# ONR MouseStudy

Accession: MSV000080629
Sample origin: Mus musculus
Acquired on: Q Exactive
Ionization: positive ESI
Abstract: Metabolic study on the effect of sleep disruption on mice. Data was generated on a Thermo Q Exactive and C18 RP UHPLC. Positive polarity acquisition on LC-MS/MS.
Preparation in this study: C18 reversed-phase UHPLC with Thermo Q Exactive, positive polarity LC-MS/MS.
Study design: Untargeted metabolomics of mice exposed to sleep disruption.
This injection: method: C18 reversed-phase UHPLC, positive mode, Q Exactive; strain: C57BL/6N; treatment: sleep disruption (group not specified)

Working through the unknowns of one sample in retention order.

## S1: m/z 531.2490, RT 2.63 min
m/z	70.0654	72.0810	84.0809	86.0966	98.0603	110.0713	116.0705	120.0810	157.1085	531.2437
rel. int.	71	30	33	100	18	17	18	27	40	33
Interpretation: Low-mass fragments fit 120.0810 C8H10N+, 116.0705 C5H10NO2+, 98.0603 C5H8NO+, 86.0966 C5H12N+, 84.0809 C5H10N+, 72.0810 C4H10N+, 70.0654 C4H8N+.

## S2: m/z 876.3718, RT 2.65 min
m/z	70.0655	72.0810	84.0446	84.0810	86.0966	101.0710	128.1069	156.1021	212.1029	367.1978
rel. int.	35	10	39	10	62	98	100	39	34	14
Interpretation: Low-mass fragments fit 101.0710 C4H9N2O+, 86.0966 C5H12N+, 84.0810 C5H10N+, 84.0446 C4H6NO+, 72.0810 C4H10N+, 70.0655 C4H8N+.

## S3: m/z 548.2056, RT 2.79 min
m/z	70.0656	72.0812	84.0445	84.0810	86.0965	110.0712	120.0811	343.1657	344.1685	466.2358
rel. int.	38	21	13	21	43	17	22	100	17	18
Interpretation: Ion formula probably C29H30N3O8+. This scan alone may not settle the call.
Structure candidates for C29H29N3O8 [M+H]+, most likely first: CC(=O)NC1Cc2ccc(cc2)Oc2cc(ccc2O)CC(C(=O)O)N=C(O)C(Cc2ccc(O)cc2)N=C1O, p=9%; CC(=O)NC1Cc2cccc(c2)Oc2cc(ccc2O)CC(C(=O)O)NC(=O)C(Cc2ccc(O)cc2)NC1=O, p=8%; something else, p=83%
Peak assignments: 70.0656: C4H8N+; 72.0812: C4H10N+; 84.0445: C4H6NO+; 84.0810: C5H10N+; 86.0965: C5H12N+; 110.0712: C5H8N3+; 120.0811: C8H10N+; 343.1657: C19H23N2O4+

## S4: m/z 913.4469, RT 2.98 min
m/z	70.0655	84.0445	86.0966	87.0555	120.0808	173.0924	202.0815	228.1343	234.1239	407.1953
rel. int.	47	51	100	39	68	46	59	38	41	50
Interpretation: Low-mass fragments fit 120.0808 C8H10N+, 87.0555 C3H7N2O+, 86.0966 C5H12N+, 84.0445 C4H6NO+, 70.0655 C4H8N+.

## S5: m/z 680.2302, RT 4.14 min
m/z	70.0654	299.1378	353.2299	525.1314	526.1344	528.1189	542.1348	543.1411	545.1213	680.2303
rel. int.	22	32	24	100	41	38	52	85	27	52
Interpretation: Low-mass fragments fit 70.0654 C4H8N+.

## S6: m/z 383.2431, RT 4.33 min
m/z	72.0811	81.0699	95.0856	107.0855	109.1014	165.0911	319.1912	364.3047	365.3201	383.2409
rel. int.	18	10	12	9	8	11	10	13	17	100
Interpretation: Low-mass fragments fit 109.1014 C8H13+, 107.0855 C8H11+, 95.0856 C7H11+, 81.0699 C6H9+, 72.0811 C4H10N+.

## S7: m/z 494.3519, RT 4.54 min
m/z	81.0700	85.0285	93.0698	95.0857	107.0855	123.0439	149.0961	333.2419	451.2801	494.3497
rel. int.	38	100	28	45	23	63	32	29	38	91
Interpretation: Low-mass fragments fit 107.0855 C8H11+, 95.0857 C7H11+, 93.0698 C7H9+, 85.0285 C4H5O2+, 81.0700 C6H9+.

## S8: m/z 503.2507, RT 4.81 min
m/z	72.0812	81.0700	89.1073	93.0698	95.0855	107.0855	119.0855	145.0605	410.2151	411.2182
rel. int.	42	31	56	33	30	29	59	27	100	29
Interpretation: Low-mass fragments fit 145.0605 C5H9N2O3+, 119.0855 C9H11+, 107.0855 C8H11+, 95.0855 C7H11+, 93.0698 C7H9+, 89.1073 C4H13N2+, 81.0700 C6H9+, 72.0812 C4H10N+.

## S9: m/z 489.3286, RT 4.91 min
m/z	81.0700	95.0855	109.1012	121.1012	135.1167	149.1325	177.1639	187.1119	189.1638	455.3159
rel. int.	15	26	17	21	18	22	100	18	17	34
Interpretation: Low-mass fragments fit 149.1325 C11H17+, 135.1167 C10H15+, 121.1012 C9H13+, 109.1012 C8H13+, 95.0855 C7H11+, 81.0700 C6H9+.

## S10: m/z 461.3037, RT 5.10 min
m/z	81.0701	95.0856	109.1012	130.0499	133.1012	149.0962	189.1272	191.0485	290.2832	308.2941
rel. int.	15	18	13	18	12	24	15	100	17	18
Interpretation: Formula candidates: C23H45N2O5S+ (score 0.11, explains 96%). Low-mass fragments fit 133.1012 C10H13+, 130.0499 C5H8NO3+, 109.1012 C8H13+, 95.0856 C7H11+, 81.0701 C6H9+.

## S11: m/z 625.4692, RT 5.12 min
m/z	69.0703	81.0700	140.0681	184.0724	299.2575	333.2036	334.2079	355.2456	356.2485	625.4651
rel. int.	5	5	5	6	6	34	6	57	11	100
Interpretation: Low-mass fragments fit 81.0700 C6H9+, 69.0703 C5H9+.
